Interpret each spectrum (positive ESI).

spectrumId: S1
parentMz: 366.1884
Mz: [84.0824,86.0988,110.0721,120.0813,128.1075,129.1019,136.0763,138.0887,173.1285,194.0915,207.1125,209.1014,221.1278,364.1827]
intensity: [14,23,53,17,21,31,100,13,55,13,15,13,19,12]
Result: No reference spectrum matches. Formula: undetermined. Small ions: 136.0763 C8H10NO+, 128.1075 C7H14NO+, 120.0813 C8H10N+. Observed at 170 s.

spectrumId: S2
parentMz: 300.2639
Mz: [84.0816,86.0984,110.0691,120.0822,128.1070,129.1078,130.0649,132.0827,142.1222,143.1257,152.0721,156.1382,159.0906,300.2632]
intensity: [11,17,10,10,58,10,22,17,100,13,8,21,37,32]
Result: Ion formula probably C16H34N3O2+. (p = 0.54). Observed at 179 s.
Annotated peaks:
300.2632 precursor
156.1382 C9H18NO+
142.1222 C8H16NO+
130.0649 C9H8N+
128.1070 C7H14NO+
84.0816 C5H10N+

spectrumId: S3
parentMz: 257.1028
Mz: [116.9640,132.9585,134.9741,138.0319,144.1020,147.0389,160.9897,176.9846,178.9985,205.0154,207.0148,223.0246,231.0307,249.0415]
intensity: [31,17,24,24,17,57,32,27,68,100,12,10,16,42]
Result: Likely metal adduct ion. (p = 0.71). Observed at 191 s.

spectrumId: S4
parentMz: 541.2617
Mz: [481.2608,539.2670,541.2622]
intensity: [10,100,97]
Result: Ion formula probably C22H46KO12+. This ion alone may not settle the call. Observed at 198 s.

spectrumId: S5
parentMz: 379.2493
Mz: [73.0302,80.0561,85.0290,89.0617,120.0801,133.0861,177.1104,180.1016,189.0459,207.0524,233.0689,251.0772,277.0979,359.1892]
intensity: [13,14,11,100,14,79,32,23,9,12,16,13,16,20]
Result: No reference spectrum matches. Formula: undetermined. Small ions: 133.0861 C6H13O3+, 120.0801 C8H10N+, 85.0290 C4H5O2+. Observed at 220 s.

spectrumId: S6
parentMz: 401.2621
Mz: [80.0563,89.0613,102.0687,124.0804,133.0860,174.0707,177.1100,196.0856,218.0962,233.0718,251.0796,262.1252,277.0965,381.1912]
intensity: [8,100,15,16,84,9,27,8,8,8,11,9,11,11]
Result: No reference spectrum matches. Formula: undetermined. Small ions: 133.0860 C6H13O3+. Observed at 223 s.

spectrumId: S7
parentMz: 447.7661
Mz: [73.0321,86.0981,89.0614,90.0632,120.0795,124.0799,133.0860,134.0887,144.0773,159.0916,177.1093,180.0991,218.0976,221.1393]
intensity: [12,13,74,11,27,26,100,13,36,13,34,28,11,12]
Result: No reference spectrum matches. Formula: undetermined. Small ions: 159.0916 C10H11N2+, 133.0860 C6H13O3+. Observed at 229 s.

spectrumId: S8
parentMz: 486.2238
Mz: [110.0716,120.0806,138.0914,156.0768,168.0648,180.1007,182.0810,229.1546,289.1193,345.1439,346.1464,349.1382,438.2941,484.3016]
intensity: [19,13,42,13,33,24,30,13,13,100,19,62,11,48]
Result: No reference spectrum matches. Formula: undetermined. Small ions: 138.0914 C8H12NO+, 120.0806 C8H10N+. Observed at 237 s.

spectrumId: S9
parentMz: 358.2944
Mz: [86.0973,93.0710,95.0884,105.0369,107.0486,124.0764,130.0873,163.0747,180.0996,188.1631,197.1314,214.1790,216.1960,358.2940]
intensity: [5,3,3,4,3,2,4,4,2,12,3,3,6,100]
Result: Ion formula probably C20H40NO4+. This spectrum alone may not be enough to confirm it. Observed at 242 s.

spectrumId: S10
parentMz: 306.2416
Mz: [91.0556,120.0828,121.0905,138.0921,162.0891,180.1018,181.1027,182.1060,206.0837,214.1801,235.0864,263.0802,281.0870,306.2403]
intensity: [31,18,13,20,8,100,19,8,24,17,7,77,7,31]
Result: Ion formula C19H32NO2+; adduct and structure open. Observed at 246 s.

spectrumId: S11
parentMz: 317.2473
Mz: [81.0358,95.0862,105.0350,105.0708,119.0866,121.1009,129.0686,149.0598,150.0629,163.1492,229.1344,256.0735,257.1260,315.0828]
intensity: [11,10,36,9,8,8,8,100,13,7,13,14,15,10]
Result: Ion formula probably C21H33O2+. Observed at 267 s.

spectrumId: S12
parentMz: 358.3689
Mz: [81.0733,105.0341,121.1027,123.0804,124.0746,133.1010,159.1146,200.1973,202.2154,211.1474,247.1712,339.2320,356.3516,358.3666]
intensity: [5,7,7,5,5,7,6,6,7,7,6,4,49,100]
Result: Ion formula probably C22H48NO2+. This scan alone may not settle the call. Observed at 273 s.

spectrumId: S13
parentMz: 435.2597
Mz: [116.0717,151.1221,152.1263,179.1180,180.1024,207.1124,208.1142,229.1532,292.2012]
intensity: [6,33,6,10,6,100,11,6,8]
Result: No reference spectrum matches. Candidate ion formulas, none certain: C22H35N4O5+ 0.09. Small ions: 151.1221 C9H15N2+. Observed at 276 s.

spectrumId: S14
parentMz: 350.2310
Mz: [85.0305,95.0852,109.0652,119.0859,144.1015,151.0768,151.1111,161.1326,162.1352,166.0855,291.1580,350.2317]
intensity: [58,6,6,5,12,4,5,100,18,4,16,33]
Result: Ion C20H32NO4+, likely [M+H]+ of C20H31NO4; structure open. Likely class: Fatty Acyls. (p = 0.73). Observed at 280 s.
Annotated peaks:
350.2317 precursor
291.1580 C17H23O4+
166.0855 C9H12NO2+
161.1326 C12H17+
151.1111 C10H15O+
144.1015 C7H14NO2+
119.0859 C9H11+
109.0652 C7H9O+
95.0852 C7H11+
Possible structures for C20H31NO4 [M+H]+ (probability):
CC(C)Cc1ccc(C(C)C(=O)OC(CC(=O)[O-])C[N+](C)(C)C)cc1 (in silico) (0.15)
something else (0.85)

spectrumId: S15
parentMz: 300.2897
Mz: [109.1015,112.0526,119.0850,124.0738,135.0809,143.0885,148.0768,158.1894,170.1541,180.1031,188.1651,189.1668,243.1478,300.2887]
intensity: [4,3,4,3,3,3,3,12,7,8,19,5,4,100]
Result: Ion formula probably C18H38NO2+. (p = 0.85). Observed at 284 s.
Annotated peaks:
300.2887 precursor
188.1651 C10H22NO2+
170.1541 C10H20NO+
158.1894 C10H24N+
119.0850 C9H11+
109.1015 C8H13+
Possible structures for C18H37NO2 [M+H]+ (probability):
octyl 10-aminodecanoate, CCCCCCCCOC(=O)CCCCCCCCCN (0.29)
something else (0.71)

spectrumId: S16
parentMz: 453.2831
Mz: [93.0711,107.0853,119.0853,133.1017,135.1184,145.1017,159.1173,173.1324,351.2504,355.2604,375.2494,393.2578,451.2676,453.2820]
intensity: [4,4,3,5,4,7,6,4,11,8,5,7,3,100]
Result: Ion formula probably C25H41O7+. Observed at 293 s.

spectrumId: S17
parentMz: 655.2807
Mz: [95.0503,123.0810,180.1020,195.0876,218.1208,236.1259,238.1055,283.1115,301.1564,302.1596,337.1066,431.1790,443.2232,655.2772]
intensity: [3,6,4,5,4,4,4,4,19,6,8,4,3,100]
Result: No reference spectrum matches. Formula: undetermined. Small ions: 123.0810 C8H11O+. Observed at 306 s.

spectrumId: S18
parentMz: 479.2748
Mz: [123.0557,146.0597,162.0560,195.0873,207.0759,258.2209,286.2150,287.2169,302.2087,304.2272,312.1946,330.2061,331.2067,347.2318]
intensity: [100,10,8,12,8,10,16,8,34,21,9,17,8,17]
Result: Ion formula probably C25H39N2O7+. (p = 0.59). Observed at 318 s.
Annotated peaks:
347.2318 C20H31N2O3+
330.2061 C20H28NO3+
312.1946 C20H26NO2+
304.2272 C19H30NO2+
286.2150 C19H28NO+
258.2209 C18H28N+
207.0759 C10H11N2O3+
146.0597 C9H8NO+
123.0557 C6H7N2O+

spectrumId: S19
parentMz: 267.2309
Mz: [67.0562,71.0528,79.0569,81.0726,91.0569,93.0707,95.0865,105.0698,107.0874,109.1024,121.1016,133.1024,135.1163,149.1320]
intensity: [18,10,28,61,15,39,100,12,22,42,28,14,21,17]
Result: Ion formula probably C17H31O2+. This spectrum alone may not be enough to confirm it. Observed at 348 s.

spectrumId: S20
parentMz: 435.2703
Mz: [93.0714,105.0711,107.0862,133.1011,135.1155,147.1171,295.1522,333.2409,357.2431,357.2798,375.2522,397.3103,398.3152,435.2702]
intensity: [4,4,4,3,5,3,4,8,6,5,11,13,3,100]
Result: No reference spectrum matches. Formula: undetermined. Small ions: 147.1171 C11H15+, 133.1011 C10H13+, 107.0862 C8H11+. Observed at 365 s.

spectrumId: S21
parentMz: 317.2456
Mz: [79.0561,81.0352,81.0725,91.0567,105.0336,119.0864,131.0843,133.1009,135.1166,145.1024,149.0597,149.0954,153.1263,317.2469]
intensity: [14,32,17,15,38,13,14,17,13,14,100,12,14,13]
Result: Ion formula probably C21H33O2+. (p = 0.66). Observed at 374 s.
Annotated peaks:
317.2469 precursor
153.1263 C10H17O+
149.0954 C10H13O+
149.0597 C9H9O2+
135.1166 C10H15+
133.1009 C10H13+
105.0336 C7H5O+

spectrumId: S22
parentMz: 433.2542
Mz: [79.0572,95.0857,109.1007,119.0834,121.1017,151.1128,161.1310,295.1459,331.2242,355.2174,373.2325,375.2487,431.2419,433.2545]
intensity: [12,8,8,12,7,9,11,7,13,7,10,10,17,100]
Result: Ion formula probably C23H38NaO6+. Observed at 375 s.

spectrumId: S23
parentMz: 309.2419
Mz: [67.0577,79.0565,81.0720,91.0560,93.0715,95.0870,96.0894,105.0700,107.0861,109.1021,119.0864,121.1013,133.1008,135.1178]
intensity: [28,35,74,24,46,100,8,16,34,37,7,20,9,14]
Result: Ion formula C19H33O3+; adduct and structure open. This ion alone may not settle the call. Observed at 387 s.

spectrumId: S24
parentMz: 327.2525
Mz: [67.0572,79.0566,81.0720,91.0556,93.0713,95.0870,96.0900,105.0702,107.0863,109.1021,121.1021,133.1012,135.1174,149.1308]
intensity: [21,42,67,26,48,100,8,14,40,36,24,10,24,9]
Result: Ion formula C19H35O4+; adduct and structure open. This ion alone may not settle the call. Observed at 388 s.

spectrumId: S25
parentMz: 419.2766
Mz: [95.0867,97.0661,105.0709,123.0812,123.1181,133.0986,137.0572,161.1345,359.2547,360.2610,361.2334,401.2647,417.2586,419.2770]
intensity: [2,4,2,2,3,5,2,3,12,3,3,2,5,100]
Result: Ion formula probably C23H40NaO5+. Observed at 398 s.

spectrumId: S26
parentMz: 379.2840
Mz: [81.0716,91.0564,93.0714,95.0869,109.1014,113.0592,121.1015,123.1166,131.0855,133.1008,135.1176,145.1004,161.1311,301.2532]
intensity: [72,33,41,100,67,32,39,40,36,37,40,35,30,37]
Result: Ion C23H39O4+, likely [M+H]+ of C23H38O4; structure open. (p = 0.82). Observed at 400 s.
Annotated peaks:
301.2532 C21H33O+
145.1004 C11H13+
135.1176 C10H15+
133.1008 C10H13+
131.0855 C10H11+
123.1166 C9H15+
121.1015 C9H13+
113.0592 C6H9O2+
109.1014 C8H13+
Possible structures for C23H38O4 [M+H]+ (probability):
Persenone A, CCCCCC=CCC=CCCCCCC=CC(=O)CC(O)COC(C)=O (0.18)
something else (0.82)

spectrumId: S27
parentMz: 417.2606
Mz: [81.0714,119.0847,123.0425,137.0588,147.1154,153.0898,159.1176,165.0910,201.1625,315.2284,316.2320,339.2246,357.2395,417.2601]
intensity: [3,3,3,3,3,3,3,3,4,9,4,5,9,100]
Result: Ion formula probably C23H38NaO5+. (p = 0.52). Observed at 409 s.
Annotated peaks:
417.2601 precursor
357.2395 C21H34NaO3+
315.2284 C19H32NaO2+
201.1625 C15H21+
165.0910 C10H13O2+
159.1176 C12H15+
137.0588 C8H9O2+
119.0847 C9H11+

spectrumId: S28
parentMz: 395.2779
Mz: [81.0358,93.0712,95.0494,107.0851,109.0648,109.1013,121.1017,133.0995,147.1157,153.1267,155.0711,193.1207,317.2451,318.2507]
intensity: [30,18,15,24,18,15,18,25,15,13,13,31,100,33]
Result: Ion formula probably C23H39O5+. This ion alone may not settle the call. Observed at 414 s.

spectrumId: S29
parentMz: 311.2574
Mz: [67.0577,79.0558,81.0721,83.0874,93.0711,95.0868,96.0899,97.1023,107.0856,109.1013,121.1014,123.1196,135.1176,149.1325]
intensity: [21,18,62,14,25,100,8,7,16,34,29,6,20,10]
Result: Ion formula C19H35O3+; adduct and structure open. This scan alone may not settle the call. Observed at 430 s.

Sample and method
Sample origin: Homo sapiens
Instrument: maXis
Preparation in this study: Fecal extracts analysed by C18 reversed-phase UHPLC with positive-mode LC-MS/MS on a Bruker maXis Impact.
Sample metadata: treatment: ketone supplementation with ketogenic diet; material: feces; method: C18 RP-UHPLC, positive mode, Bruker maXis Impact; time: post supplementation
Data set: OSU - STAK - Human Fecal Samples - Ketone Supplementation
